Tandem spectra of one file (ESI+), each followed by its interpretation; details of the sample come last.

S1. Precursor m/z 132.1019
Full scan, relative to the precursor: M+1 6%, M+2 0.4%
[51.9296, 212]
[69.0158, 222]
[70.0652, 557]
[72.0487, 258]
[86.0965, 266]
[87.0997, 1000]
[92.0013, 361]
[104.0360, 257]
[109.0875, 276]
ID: C6H14NO2+; most likely C6H13NO2 as [M+H]+. No structure assigned. Some main peaks are unassigned, so the spectrum may be mixed. RT = 1333 s CE 53.

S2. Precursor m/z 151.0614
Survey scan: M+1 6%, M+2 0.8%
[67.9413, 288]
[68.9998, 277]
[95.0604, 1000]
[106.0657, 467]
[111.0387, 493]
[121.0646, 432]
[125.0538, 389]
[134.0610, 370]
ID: Tentative composition C6H7N4O+. This scan alone may not settle the call. Some main peaks are unassigned, so the spectrum may be mixed. RT = 1333 s CE 53.

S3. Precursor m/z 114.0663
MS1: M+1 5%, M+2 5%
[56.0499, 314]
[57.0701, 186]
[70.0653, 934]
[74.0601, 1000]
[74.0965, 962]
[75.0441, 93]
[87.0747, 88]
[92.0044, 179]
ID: Composition C4H8N3O+; not identified further. This scan alone may not settle the call. RT = 1345 s CE 53.

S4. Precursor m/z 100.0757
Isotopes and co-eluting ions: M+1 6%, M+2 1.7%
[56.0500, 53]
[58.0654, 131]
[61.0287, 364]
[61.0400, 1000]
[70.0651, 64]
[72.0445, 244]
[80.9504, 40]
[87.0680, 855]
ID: Composition C5H10NO+; not identified further. Some main peaks are unassigned, so the spectrum may be mixed. RT = 1349 s CE 53.

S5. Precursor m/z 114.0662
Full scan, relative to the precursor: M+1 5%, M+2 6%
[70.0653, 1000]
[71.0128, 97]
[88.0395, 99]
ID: C4H8N3O+; most likely C4H7N3O as [M+H]+. No structure assigned. RT = 1355 s CE 53.

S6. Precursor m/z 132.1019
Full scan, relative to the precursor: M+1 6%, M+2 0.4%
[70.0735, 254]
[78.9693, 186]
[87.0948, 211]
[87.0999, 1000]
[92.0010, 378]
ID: Composition C6H14NO2+; not identified further. Some main peaks are unassigned, so the spectrum may be mixed. RT = 1355 s CE 53.

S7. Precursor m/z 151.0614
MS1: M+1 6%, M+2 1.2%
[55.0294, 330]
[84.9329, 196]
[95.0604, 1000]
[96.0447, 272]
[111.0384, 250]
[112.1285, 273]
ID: Tentative composition C6H7N4O+. Estimated probability 0.77. RT = 1355 s CE 53.
Structure candidates for C6H6N4O [M+H]+, most likely first: 5-methyl-[1,2,3,4]tetrazolo[1,5-a]pyridin-7-ol, Cc1cc(O)cc2nnnn12, p=0.17 | 1-Methylhypoxanthine, Cn1cnc2ncnc-2c1O, p=0.04 | not listed, p=0.79
Peak formulas, by exact mass: 96.0447 = C5H6NO+ loss of CHN3 | 95.0604 = C5H7N2+ loss of CN2O | 55.0294 = C2H3N2+ loss of C4H4N2O

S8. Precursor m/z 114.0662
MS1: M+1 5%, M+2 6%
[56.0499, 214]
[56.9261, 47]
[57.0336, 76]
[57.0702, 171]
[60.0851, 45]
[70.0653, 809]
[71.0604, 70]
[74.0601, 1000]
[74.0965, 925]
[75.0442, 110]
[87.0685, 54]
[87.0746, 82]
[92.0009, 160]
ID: Composition C4H8N3O+; not identified further. This scan alone may not settle the call. RT = 1368 s CE 53.

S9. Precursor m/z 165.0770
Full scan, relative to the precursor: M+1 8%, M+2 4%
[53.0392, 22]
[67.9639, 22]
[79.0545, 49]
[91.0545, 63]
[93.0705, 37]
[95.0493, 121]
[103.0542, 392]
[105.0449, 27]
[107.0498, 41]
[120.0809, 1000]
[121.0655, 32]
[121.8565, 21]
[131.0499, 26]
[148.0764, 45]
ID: Composition C7H9N4O+; not identified further. This scan alone may not settle the call. Some main peaks are unassigned, so the spectrum may be mixed. RT = 1374 s CE 53.

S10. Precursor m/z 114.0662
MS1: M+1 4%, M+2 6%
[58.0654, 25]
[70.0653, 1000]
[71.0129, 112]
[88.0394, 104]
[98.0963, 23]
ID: C4H8N3O+; most likely C4H7N3O as [M+H]+. No structure assigned. RT = 1377 s CE 53.

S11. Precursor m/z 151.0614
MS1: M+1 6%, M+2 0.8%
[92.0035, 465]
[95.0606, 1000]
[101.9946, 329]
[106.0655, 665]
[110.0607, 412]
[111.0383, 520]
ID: Composition C6H7N4O+; not identified further. This scan alone may not settle the call. Some main peaks are unassigned, so the spectrum may be mixed. RT = 1378 s CE 53.

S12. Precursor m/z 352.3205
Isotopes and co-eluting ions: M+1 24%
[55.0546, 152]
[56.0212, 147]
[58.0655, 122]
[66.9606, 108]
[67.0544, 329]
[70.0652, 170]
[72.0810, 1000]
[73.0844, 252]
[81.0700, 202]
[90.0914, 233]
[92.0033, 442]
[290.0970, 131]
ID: [M+H]+ of C22H41NO2; a weak lead is 2-(dimethylamino)ethyl (9Z,12Z)-octadeca-9,12-dienoate, CCCCCC=CCC=CCCCCCCCC(=O)OCCN(C)C or something close to it. Estimated probability 0.50. RT = 1384 s CE 53.
Structure candidates for C22H41NO2 [M+H]+, most likely first: 2-(dimethylamino)ethyl (9Z,12Z)-octadeca-9,12-dienoate, CCCCCC=CCC=CCCCCCCCC(=O)OCCN(C)C, p=0.30 | CCCCCC=CCC=CCCCCCCCC(=O)OC(C)N(C)C (in silico), p=0.03 | not listed, p=0.67
Peak formulas, by exact mass: 90.0914 = C4H12NO+ | 81.0700 = C6H9+ | 72.0810 = C4H10N+ | 70.0652 = C4H8N+ | 67.0544 = C5H7+ | 58.0655 = C3H8N+ | 55.0546 = C4H7+

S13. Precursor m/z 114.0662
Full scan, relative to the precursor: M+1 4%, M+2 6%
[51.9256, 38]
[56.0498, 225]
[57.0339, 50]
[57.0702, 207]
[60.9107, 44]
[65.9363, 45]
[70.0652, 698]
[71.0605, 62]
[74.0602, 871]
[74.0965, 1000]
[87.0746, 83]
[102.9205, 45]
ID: Composition C4H8N3O+; not identified further. This scan alone may not settle the call. RT = 1390 s CE 53.

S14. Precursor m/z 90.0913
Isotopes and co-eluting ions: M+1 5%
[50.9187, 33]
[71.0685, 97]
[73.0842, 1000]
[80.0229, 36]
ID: Tentative composition C4H12NO+. Some main peaks are unassigned, so the spectrum may be mixed. RT = 1393 s CE 53.

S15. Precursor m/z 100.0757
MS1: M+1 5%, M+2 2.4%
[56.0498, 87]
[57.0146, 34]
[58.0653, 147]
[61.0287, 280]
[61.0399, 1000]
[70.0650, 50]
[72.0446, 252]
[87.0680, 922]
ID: Composition C5H10NO+; not identified further. Estimated probability 0.90. RT = 1394 s CE 53.
Peak formulas, by exact mass: 72.0446 = C3H6NO+ loss of C2H4 | 70.0650 = C4H8N+ loss of CH2O | 58.0653 = C3H8N+ loss of C2H2O | 56.0498 = C3H6N+ loss of C2H4O

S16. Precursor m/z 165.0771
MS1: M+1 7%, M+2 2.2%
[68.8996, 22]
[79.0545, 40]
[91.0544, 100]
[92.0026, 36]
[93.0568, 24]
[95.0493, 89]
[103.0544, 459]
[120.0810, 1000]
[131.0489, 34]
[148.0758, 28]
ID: Composition C7H9N4O+; not identified further. This scan alone may not settle the call. Some main peaks are unassigned, so the spectrum may be mixed. RT = 1396 s CE 53.

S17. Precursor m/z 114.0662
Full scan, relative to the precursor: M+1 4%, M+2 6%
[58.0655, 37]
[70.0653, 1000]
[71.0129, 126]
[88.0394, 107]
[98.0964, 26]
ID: C4H8N3O+; most likely C4H7N3O as [M+H]+. No structure assigned. RT = 1400 s CE 53.

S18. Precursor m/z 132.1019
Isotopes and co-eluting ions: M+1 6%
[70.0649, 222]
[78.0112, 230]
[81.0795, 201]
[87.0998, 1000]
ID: C6H14NO2+; most likely C6H13NO2 as [M+H]+. No structure assigned. Some main peaks are unassigned, so the spectrum may be mixed. RT = 1400 s CE 53.

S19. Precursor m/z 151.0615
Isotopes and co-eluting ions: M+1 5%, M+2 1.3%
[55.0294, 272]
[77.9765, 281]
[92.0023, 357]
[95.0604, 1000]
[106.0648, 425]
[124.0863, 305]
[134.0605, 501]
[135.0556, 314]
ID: Composition C6H7N4O+; not identified further. This scan alone may not settle the call. Some main peaks are unassigned, so the spectrum may be mixed. RT = 1400 s CE 53.

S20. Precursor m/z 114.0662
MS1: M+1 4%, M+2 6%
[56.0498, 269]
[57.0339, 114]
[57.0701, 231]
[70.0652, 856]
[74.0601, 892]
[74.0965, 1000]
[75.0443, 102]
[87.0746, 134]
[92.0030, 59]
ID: Composition C4H8N3O+; not identified further. This scan alone may not settle the call. RT = 1413 s CE 53.

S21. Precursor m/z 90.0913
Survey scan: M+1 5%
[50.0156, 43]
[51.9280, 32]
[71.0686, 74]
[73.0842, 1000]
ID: Composition C4H12NO+; not identified further. Some main peaks are unassigned, so the spectrum may be mixed. RT = 1416 s CE 53.

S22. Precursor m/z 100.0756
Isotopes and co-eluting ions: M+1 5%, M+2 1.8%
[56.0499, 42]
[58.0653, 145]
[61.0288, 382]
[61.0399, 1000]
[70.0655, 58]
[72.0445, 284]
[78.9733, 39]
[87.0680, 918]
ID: Composition C5H10NO+; not identified further. Some main peaks are unassigned, so the spectrum may be mixed. RT = 1416 s CE 53.

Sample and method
Sample origin: Mus musculus
Acquired on: Thermo Q Exactive Orbitrap
Run details: material: duodenum intestinal content; treatment: vehicle (saline); time: 4 h after injection; chromatography: HILIC; Merck SeQuant ZIC-HILIC (150 x 2.1 mm, 5 µm); sample source: Intestinal content
Title: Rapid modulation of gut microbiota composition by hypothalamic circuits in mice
